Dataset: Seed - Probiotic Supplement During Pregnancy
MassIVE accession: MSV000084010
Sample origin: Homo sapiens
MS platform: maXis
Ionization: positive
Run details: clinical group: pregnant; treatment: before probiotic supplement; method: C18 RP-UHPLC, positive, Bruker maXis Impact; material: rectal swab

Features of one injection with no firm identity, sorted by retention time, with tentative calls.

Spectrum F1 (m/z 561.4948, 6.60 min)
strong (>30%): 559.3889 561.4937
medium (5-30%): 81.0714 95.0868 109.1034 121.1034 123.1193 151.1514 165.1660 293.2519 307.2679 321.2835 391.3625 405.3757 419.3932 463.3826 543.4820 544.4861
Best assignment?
Tentative composition C36H65O4+. This scan alone may not settle the call.

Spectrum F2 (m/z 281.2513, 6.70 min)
strong (>30%): 69.0719 [C5H9+] 79.0563 [C6H7+] 81.0718 [C6H9+] 91.0566 93.0721 95.0875 [C7H11+] 97.1015 [C7H13+] 105.0713 [C8H9+] 107.0874 [C8H11+] 109.1026 [C8H13+] 119.0873 [C9H11+] 121.1030 [C9H13+] 133.1031 [C10H13+] 147.1200
medium (5-30%): 83.0873 [C6H11+] 123.1187 [C9H15+] 161.1335 175.1515
What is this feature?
Tentative composition C18H33O2+.

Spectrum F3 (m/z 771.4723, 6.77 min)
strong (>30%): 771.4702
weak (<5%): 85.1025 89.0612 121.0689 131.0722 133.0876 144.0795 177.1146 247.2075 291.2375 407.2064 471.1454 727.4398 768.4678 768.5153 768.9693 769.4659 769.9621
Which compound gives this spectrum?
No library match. Formula: undetermined. Small ions: 89.0612 C4H9O2+, 85.1025 C6H13+. Possible markers: 89.0612 (polyethylene glycol unit).

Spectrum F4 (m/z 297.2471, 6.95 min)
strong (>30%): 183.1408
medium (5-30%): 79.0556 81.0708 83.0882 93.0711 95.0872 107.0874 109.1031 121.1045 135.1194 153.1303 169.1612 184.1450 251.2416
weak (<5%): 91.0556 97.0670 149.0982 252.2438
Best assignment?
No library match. Formula: undetermined. Precursor loses CH2O2 to 251.2416. Small ions: 109.1031 C8H13+, 107.0874 C8H11+, 95.0872 C7H11+, 93.0711 C7H9+, 81.0708 C6H9+, 79.0556 C6H7+.

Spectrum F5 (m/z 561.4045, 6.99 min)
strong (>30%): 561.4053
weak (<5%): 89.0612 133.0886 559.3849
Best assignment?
Tentative composition C28H58NaO9+. This scan alone may not settle the call.

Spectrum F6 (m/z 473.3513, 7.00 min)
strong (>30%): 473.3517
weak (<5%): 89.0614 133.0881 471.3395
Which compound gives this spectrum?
Tentative composition C24H50NaO7+. This scan alone may not settle the call.

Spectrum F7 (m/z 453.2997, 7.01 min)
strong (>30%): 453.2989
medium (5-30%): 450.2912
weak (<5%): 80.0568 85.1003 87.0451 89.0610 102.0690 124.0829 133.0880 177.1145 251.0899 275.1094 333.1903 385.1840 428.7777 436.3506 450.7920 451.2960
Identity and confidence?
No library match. Formula: undetermined. Small ions: 89.0610 C4H9O2+, 87.0451 C4H7O2+, 85.1003 C6H13+. Possible markers: 89.0610 (polyethylene glycol unit).

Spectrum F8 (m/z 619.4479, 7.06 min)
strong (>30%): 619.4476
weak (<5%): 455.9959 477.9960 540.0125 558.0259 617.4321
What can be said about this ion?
Tentative composition C31H64NaO10+. This ion alone may not settle the call.

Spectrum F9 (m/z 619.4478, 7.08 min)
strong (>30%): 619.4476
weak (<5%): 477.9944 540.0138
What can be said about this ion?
Tentative composition C31H64NaO10+. This ion alone may not settle the call.

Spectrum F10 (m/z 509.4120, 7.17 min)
strong (>30%): 89.0612 133.0882 177.1145
medium (5-30%): 71.0866 [C5H11+] 85.1032 [C6H13+] 87.0456 [C4H7O2+] 111.1184 [C8H15+] 113.1332 [C8H17+] 134.0916 195.1268 274.1853 283.1777 [C12H27O7+] 327.2084
weak (<5%): 99.1185 [C7H15+] 178.1200 239.1519 [C10H23O6+] 340.2196 507.3379
What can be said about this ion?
Tentative composition C27H57O8+.
Structure candidates for C27H56O8 [M+H]+, most likely first: CCCCCCCCCCCCCOCCOCCOCCOCCOCCOCCOCCO 0.21; CC(C)CCCCCCCCCCOCCOCCOCCOCCOCCOCCOCCO 0.04; something else 0.75

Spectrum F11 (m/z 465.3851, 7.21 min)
strong (>30%): 85.1021 [C6H13+] 89.0615 133.0878
medium (5-30%): 71.0870 [C5H11+] 97.1032 [C7H13+] 134.0909 177.1138 195.1252 [C8H19O5+] 283.1804 450.3664
weak (<5%): 69.0718 90.0648 111.1190 151.0989 239.1529 252.1701 274.1849 318.2104
What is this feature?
Likely formula C25H52O7 ([M+H]+, ion C25H53O7+). Likely class: Organooxygen compounds. This scan alone may not settle the call.
Structure candidates for C25H52O7 [M+H]+, most likely first: CCCCCCCCCCCCCOCCOCCOCCOCCOCCOCCO 0.27; CC(C)CCCCCCCCCCOCCOCCOCCOCCOCCOCCO 0.04; something else 0.69

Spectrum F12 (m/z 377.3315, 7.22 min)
strong (>30%): 85.1029 [C6H13+] 89.0610 133.0868 195.1256
medium (5-30%): 71.0877 83.0899 86.1057 90.0641 107.0755 151.0981 [C6H15O4+] 175.0564 177.1143 230.1566 277.0993 337.2108 343.2293 355.2215 356.2248
What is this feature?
Tentative composition C21H45O5+. This scan alone may not settle the call.
Structure candidates for C21H44O5 [M+H]+, most likely first: 2-[2-[2-(2-tridecoxyethoxy)ethoxy]ethoxy]ethanol, CCCCCCCCCCCCCOCCOCCOCCOCCO 0.28; something else 0.72

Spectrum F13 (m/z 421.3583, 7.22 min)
strong (>30%): 85.1025 [C6H13+] 89.0612 133.0877 177.1157
medium (5-30%): 71.0865 [C5H11+] 90.0636 99.1189 [C7H15+] 134.0911 151.0997 161.0684 195.1244 [C8H19O5+] 239.1539 252.1684 274.1837 337.2101 355.2216
weak (<5%): 240.1555 421.3586
Annotation?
Tentative composition C23H49O6+. This scan alone may not settle the call.
Structure candidates for C23H48O6 [M+H]+, most likely first: 2-[2-[2-[2-(2-tridecoxyethoxy)ethoxy]ethoxy]ethoxy]ethanol, CCCCCCCCCCCCCOCCOCCOCCOCCOCCO 0.30; something else 0.70

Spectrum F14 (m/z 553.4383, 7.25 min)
strong (>30%): 89.0612 [C4H9O2+] 133.0878 [C6H13O3+] 177.1141 [C8H17O4+]
medium (5-30%): 71.0874 [C5H11+] 85.1030 [C6H13+] 111.1177 [C8H15+] 113.1341 [C8H17+] 127.1512 134.0904 371.2327 487.3654 [C27H51O7+ (loss of C2H10O2)]
weak (<5%): 90.0630 99.1186 [C7H15+] 117.0926 [C6H13O2+] 183.2140 221.1396 [C10H21O5+] 504.3335 551.3670
What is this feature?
Likely formula C29H60O9 ([M+H]+, ion C29H61O9+). This scan alone may not settle the call.
Structure candidates for C29H60O9 [M+H]+, most likely first: CCCCCCCCCCCCCOCCOCCOCCOCCOCCOCCOCCOCCO 0.29; CC(C)CCCCCCCCCCOCCOCCOCCOCCOCCOCCOCCOCCO 0.04; something else 0.67

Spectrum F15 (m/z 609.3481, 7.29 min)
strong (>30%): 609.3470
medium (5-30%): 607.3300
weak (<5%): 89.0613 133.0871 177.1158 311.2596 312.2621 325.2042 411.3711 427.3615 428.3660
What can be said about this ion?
Tentative composition C34H50NaO8+.

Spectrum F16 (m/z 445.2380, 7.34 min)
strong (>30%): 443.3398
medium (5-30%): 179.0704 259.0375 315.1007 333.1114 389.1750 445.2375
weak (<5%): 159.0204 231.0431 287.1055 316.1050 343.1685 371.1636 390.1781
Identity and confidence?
Tentative composition C20H39NaO7P+. This scan alone may not settle the call. Much of the strong signal is not assigned to this ion.

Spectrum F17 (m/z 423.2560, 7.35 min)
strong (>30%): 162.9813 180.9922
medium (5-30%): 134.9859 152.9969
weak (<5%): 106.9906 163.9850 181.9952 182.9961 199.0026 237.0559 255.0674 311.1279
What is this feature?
Tentative composition C20H40O7P+. This scan alone may not settle the call. Much of the strong signal is not assigned to this ion.

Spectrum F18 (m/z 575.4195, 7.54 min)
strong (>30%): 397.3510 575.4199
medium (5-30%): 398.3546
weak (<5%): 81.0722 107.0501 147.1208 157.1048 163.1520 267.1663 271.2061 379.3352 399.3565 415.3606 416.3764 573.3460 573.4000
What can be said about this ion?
Tentative composition C29H60NaO9+. This ion alone may not settle the call.

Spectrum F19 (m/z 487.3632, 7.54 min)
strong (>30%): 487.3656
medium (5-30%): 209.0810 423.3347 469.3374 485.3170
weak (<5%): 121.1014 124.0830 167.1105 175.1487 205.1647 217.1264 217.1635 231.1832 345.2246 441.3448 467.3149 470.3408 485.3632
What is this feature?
Tentative composition C25H52NaO7+. This ion alone may not settle the call.

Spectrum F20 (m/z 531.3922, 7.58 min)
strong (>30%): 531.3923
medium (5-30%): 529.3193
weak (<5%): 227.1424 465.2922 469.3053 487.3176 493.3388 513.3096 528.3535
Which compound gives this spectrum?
Tentative composition C27H56NaO8+. This ion alone may not settle the call.

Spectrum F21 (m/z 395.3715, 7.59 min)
strong (>30%): 131.0870 [C10H11+] 133.1029 [C10H13+] 145.1030 [C11H13+] 147.1187 [C11H15+] 157.1031 [C12H13+] 159.1188 [C12H15+] 395.3719 [precursor]
medium (5-30%): 81.0713 [C6H9+] 95.0858 [C7H11+] 105.0712 [C8H9+] 107.0867 [C8H11+] 109.1017 [C8H13+] 117.0715 [C9H9+] 146.1067 161.1336 [C12H17+] 173.1357 199.1498 [C15H19+] 213.1669
What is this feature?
Likely formula C29H50O2 ([M+H-2H2O]+, ion C29H47+). Likely class: Steroids and steroid derivatives.

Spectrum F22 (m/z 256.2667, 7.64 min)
strong (>30%): 256.2659 [precursor]
medium (5-30%): 88.0764 [C4H10NO+] 102.0923 [C5H12NO+]
weak (<5%): 74.0623 93.0710 [C7H9+] 116.1072 [C6H14NO+] 137.1351
What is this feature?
Tentatively Palmitamide, CCCCCCCCCCCCCCCC(N)=O or a related isomer (C16H33NO, [M+H]+). Likely class: Fatty Acyls.
Structure candidates for C16H33NO [M+H]+, most likely first: Palmitamide, CCCCCCCCCCCCCCCC(N)=O 0.49; N-methylpentadecanamide, CCCCCCCCCCCCCCC(=O)NC 0.05; something else 0.46

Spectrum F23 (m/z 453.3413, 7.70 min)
strong (>30%): 163.1149 205.1607 [C14H21O+] 215.1465 229.1629 233.1567 [C15H21O2+] 435.3297 [C30H43O2+ (loss of H2O)] 451.2707 453.3392 [precursor]
medium (5-30%): 175.1140 [C12H15O+] 187.1518 189.1669 206.1662 207.1760 [C14H23O+] 230.1646 234.1596 247.1718 [C16H23O2+] 283.2113 436.3313
What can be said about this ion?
Composition C30H45O3+; not identified further. This scan alone may not settle the call.

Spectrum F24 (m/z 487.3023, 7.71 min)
strong (>30%): 263.0490 319.1117 [C17H20O4P+] 375.1748 [C21H28O4P+] 376.1797 485.3511
medium (5-30%): 320.1150 431.2382 [C25H36O4P+ (loss of C4H8)] 469.3380
weak (<5%): 167.1455 189.1664 211.1013 264.0539 295.1953 377.1803 427.3493
What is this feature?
Tentatively CC(C)(C)c1cc2c(c(C(C)(C)C)c1)OP(=O)(O)Oc1c(cc(C(C)(C)C)cc1C(C)(C)C)C2 (C29H43O4P, [M+H]+).
Structure candidates for C29H43O4P [M+H]+, most likely first: CC(C)(C)c1cc2c(c(C(C)(C)C)c1)OP(=O)(O)Oc1c(cc(C(C)(C)C)cc1C(C)(C)C)C2 0.56; something else 0.44

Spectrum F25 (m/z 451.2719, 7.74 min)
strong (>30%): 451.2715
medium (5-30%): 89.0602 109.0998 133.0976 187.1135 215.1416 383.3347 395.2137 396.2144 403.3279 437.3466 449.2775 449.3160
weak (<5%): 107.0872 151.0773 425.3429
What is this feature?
Tentative composition C25H39O7+. This scan alone may not settle the call.
